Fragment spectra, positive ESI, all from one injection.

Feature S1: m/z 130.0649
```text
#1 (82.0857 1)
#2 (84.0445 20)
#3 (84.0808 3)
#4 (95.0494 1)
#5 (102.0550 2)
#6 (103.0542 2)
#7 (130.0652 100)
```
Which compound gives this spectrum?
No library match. No confident formula. Neutral losses: HCN to 103.0542. Low-mass fragments fit 103.0542 C8H7+.

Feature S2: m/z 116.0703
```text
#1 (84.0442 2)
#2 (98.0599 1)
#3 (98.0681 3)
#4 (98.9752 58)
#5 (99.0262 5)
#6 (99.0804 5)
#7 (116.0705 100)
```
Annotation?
Tentative composition C5H10NO2+.

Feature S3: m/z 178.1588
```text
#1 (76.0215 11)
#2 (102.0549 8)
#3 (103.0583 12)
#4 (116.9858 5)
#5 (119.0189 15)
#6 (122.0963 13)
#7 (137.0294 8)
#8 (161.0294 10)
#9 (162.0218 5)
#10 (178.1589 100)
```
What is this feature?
Tentative composition C12H20N+.

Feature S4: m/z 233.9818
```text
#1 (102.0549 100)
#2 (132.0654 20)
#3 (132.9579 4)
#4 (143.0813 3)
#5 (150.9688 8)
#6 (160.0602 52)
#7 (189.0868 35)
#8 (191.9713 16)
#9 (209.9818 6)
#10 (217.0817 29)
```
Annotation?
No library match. No confident formula. Neutral losses: C2H2O to 191.9713.

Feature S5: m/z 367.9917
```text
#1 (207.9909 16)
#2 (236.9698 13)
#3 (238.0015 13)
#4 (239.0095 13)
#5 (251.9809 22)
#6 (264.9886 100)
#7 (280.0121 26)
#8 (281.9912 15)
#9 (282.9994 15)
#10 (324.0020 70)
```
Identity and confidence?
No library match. Ranked ion formulas (unconfirmed): C10H10NO12S+ 0.22. Neutral losses: CO2 to 324.0020, C3H2O3 to 281.9912.

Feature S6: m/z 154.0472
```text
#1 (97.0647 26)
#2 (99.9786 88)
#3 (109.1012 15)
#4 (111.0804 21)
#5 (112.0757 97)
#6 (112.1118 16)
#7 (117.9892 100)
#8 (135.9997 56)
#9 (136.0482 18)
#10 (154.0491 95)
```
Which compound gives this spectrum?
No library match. No confident formula.

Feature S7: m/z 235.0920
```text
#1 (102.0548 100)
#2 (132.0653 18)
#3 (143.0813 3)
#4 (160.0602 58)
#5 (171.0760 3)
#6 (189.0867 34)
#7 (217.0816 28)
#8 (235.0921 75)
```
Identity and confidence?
[M+H]+ of C8H14N2O6, probably Ethylenediaminetriacetic acid, O=C(O)CNCCN(CC(=O)O)CC(=O)O. Likely class: Carboxylic acids and derivatives. Confidence 0.70.
Annotated peaks: 102.0548 C4H8NO2+ (*CCNCC(=O)O) | 132.0653 C5H10NO3+ (loss of C3H5NO3) | 160.0602 C6H10NO4+ (*CCN(CC(=O)O)CC(=O)O) | 189.0867 C7H13N2O4+ (loss of CH2O2) | 217.0816 C8H13N2O5+ (loss of H2O) | 235.0921 C8H15N2O6+ (precursor)
Chance of each structure for C8H14N2O6 [M+H]+: Ethylenediaminetriacetic acid, O=C(O)CNCCN(CC(=O)O)CC(=O)O 70% | none of these 30%

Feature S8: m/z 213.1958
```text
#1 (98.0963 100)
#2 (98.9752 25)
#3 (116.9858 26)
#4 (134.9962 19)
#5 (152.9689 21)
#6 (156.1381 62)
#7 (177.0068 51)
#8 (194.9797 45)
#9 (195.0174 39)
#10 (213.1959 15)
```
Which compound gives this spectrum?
Likely formula C12H24N2O ([M+H]+, ion C12H25N2O+). Much of the strong signal is not assigned to this ion.

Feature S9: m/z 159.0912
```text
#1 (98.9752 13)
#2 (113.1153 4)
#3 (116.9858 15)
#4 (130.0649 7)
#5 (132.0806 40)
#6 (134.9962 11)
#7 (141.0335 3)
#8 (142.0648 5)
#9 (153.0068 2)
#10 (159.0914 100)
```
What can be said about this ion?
Tentative composition C10H11N2+. Confidence 0.68.
Annotated peaks: 130.0649 C9H8N+ (loss of CH3N) | 132.0806 C9H10N+ (loss of HCN) | 142.0648 C10H8N+ (loss of NH3) | 159.0914 C10H11N2+ (precursor)
Chance of each structure for C10H10N2 [M+H]+: 1,2,3,4-tetrahydropyrrolo[2,3-b]indole, c1ccc2c3c([nH]c2c1)NCC3 9% | 2-(1H-indol-3-yl)ethanimine, N=CCc1c[nH]c2ccccc12 5% | none of these 86%

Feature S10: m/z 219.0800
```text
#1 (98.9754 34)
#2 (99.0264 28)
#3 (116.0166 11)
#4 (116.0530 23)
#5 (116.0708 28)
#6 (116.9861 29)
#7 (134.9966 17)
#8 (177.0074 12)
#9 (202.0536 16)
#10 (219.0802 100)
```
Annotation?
Tentative composition C8H15N2O3S+. This spectrum alone may not be enough to confirm it. Confidence 0.77.
Annotated peaks: 99.0264 C5H7S+ (loss of C3H8N2O3) | 116.0166 C4H6NOS+ (loss of C4H9NO2) | 116.0530 C5H10NS+ (loss of C3H5NO3) | 116.0708 C5H10NO2+ (loss of C3H5NOS) | 202.0536 C8H12NO3S+ (loss of NH3) | 219.0802 C8H15N2O3S+ (precursor)
Chance of each structure for C8H14N2O3S [M+H]+: CC1(C)NC(C(=O)NCC(=O)O)CS1 (in silico) 8% | C=CCSCC(N)C(=O)NCC(=O)O (in silico) 3% | none of these 89%

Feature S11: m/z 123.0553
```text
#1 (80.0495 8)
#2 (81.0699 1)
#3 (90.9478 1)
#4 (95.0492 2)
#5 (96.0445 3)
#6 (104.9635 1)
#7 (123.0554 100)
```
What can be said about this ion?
[M+H]+ of C6H6N2O, probably Nicotinamide, NC(=O)c1cccnc1. Likely class: Pyridines and derivatives. Confidence 0.79.
Annotated peaks: 80.0495 C5H6N+ (loss of HNCO) | 96.0445 C5H6NO+ (loss of HCN) | 123.0554 C6H7N2O+ (precursor)
Chance of each structure for C6H6N2O [M+H]+: Nicotinamide, NC(=O)c1cccnc1 79% | none of these 21%

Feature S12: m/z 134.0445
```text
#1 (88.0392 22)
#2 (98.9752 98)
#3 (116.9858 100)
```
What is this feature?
Tentative composition C4H8NO4+. Much of the strong signal is not assigned to this ion.

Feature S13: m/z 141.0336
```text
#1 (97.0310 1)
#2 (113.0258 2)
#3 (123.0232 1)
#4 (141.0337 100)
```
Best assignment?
Reads as aluminium adduct ion (AlC2H10O5+). Confidence 0.57.

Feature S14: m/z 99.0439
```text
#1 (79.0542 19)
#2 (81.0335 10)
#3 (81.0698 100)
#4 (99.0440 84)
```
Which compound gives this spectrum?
Likely formula C5H6O2 ([M+H]+, ion C5H7O2+).

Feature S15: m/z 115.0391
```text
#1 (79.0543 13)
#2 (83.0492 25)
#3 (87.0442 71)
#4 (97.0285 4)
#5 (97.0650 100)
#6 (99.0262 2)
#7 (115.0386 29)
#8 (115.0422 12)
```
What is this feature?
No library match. No confident formula. Neutral losses: CO to 87.0442. Low-mass fragments fit 87.0442 C4H7O2+, 83.0492 C5H7O+.

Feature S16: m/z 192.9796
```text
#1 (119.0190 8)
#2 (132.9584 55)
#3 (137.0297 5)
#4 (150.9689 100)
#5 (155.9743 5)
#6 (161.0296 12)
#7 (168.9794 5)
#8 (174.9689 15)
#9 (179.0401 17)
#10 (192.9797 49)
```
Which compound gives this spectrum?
Reads as iron adduct ion (FeC4H9O5+). Confidence 0.91.

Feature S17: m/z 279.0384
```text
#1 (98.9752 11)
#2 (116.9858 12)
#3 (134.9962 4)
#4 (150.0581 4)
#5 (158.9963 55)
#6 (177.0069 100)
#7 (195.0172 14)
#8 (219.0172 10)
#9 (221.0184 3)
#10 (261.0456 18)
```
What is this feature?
Reads as metal adduct ion. Confidence 0.91.

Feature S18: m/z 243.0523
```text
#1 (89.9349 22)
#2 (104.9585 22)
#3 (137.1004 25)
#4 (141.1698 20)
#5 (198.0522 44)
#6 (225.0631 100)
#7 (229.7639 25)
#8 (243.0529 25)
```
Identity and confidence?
Tentative composition C11H12KN2O2+. Another ion of the same compound would help confirm this.

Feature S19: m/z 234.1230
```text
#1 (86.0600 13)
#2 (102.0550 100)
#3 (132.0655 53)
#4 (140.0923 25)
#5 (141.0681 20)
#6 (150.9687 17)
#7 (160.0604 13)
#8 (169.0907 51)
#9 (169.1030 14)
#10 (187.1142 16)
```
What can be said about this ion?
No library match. No confident formula. Low-mass fragments fit 102.0550 C4H8NO2+, 86.0600 C4H8NO+.

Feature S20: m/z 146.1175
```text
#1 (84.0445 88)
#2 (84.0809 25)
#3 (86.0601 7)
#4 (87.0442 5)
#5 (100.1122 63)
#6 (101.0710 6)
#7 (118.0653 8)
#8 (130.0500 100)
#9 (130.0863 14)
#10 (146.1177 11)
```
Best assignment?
Composition C7H16NO2+; not identified further. Confidence 1.00.
Annotated peaks: 84.0445 C4H6NO+ (loss of C3H10O) | 84.0809 C5H10N+ (loss of C2H6O2) | 86.0601 C4H8NO+ (loss of C3H8O) | 87.0442 C4H7O2+ (loss of C3H9N) | 100.1122 C6H14N+ (loss of CH2O2) | 130.0863 C6H12NO2+ (loss of CH4) | 146.1177 C7H16NO2+ (precursor)

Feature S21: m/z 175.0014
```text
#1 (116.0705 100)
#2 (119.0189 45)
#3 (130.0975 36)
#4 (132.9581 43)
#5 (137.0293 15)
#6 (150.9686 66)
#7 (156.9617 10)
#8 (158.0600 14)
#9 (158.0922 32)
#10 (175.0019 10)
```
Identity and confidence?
Composition C5H4KN4O+; not identified further. Another ion of the same compound would help confirm this. Much of the strong signal is not assigned to this ion.

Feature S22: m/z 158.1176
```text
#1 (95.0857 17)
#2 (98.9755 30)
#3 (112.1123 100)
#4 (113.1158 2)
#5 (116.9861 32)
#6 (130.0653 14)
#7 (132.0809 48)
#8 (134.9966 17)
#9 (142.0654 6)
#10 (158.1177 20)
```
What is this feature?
Likely formula C8H15NO2 ([M+H]+, ion C8H16NO2+). Much of the strong signal is not assigned to this ion.

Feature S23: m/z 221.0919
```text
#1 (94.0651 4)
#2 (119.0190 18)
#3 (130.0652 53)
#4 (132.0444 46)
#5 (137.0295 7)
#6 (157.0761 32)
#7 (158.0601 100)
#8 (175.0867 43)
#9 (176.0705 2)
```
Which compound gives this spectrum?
Tentatively Oxindolylalanine, NC(CC1C(=O)Nc2ccccc21)C(=O)O (C11H12N2O3, [M+H]+). Confidence 0.56.
Annotated peaks: 130.0652 C9H8N+ (loss of C2H5NO3) | 132.0444 C8H6NO+ (loss of C3H7NO2) | 157.0761 C10H9N2+ (loss of CH2O2 + H2O) | 158.0601 C10H8NO+ (loss of CH5NO2) | 175.0867 C10H11N2O+ (loss of CH2O2)
Chance of each structure for C11H12N2O3 [M+H]+: Oxindolylalanine, NC(CC1C(=O)Nc2ccccc21)C(=O)O 56% | O=C(O)C1CC2c3ccccc3NOC2N1 6% | O=C(O)C1CC2(O)c3ccccc3NC2N1 5% | none of these 33%

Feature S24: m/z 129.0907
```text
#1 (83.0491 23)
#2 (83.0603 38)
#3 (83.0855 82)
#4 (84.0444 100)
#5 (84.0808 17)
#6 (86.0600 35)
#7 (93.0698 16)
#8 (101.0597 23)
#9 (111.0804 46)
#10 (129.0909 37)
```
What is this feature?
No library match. No confident formula. Neutral losses: H2O to 111.0804, C2H4 to 101.0597, CH2O2 to 83.0855, C2H6O to 83.0491. Low-mass fragments fit 111.0804 C7H11O+, 101.0597 C5H9O2+, 86.0600 C4H8NO+, 84.0808 C5H10N+, 84.0444 C4H6NO+, 83.0855 C6H11+, 83.0603 C4H7N2+, 83.0491 C5H7O+.

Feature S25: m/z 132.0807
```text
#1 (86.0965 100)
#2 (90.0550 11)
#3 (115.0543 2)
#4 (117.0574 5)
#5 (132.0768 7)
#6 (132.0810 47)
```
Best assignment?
Tentative composition C9H10N+. This spectrum alone may not be enough to confirm it. Much of the strong signal is not assigned to this ion.

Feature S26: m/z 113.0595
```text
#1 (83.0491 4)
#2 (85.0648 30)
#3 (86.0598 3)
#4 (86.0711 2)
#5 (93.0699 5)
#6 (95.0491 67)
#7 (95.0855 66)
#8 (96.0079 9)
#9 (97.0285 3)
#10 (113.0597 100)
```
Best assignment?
Likely formula C6H8O2 ([M+H]+, ion C6H9O2+). Confidence 0.88.
Annotated peaks: 83.0491 C5H7O+ (loss of CH2O) | 85.0648 C5H9O+ (loss of CO) | 95.0491 C6H7O+ (loss of H2O) | 113.0597 C6H9O2+ (precursor)
Chance of each structure for C6H8O2 [M+H]+: 3-Methyl-1,2-cyclopentanedione, CC1CCC(=O)C1=O 12% | 4-methyl-2-oxopent-3-enal, CC(C)=CC(=O)C=O 6% | 2-methylpent-2-enedial, CC(C=O)=CCC=O 3% | none of these 79%

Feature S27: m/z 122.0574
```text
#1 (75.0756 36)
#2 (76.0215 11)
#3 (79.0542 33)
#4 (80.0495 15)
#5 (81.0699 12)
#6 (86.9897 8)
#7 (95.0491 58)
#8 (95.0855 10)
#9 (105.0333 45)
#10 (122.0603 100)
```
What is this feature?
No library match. No confident formula. Low-mass fragments fit 80.0495 C5H6N+.

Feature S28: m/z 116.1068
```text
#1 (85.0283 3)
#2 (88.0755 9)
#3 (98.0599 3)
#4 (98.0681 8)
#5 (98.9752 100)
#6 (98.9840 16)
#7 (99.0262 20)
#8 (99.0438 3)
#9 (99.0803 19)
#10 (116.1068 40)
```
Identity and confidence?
Tentative composition C6H14NO+.

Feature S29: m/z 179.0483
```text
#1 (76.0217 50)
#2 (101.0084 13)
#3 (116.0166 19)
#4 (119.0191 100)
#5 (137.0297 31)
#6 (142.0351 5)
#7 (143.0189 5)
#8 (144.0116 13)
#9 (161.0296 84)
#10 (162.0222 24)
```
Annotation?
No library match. No confident formula. Neutral losses: NH3 to 162.0222, H2O + NH3 to 144.0116.

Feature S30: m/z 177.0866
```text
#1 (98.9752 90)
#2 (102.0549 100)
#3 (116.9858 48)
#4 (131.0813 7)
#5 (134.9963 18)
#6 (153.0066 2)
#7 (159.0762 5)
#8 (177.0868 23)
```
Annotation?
Tentatively Ethylenediaminediacetic acid, O=C(O)CNCCNCC(=O)O (C6H12N2O4, [M+H]+). Much of the strong signal is not assigned to this ion.
